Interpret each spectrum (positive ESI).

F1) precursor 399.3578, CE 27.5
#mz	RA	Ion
57.071	10.4	C4H9+
58.066	2.7
71.086	7.7	C5H11+
81.071	2.4
85.102	4.4	C6H13+
88.076	3.4
95.086	4.3	C7H11+
296.294	100.0	C19H38NO+
297.298	6.1
338.341	4.8	C22H44NO+ (loss of CH3NO2)
[M+H]+ of C23H46N2O3; probably pendecamaine, CCCCCCCCCCCCCCCC(=O)NCCC[N+](C)(C)CC(=O)[O-] or a near isomer. Likely class: Carboxylic acids and derivatives. (p = 0.79).
Candidates for C23H46N2O3 [M+H]+, with the chance of each: 79% pendecamaine, CCCCCCCCCCCCCCCC(=O)NCCC[N+](C)(C)CC(=O)[O-]; 21% something else

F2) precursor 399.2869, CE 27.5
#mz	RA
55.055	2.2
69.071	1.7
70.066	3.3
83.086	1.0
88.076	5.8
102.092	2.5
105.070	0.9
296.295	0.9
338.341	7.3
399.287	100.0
Low-mass fragments fit 105.070 C8H9+, 102.092 C5H12NO+, 88.076 C4H10NO+, 83.086 C6H11+, 69.071 C5H9+.

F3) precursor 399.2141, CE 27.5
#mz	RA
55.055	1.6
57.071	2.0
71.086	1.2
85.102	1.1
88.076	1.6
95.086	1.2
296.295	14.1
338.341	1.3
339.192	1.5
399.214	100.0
C22H32NaO5+; most likely C22H32O5 as [M+Na]+. No structure assigned.

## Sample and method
Source given for the study: Scutellaria barbata
Instrument: Q Exactive
Project: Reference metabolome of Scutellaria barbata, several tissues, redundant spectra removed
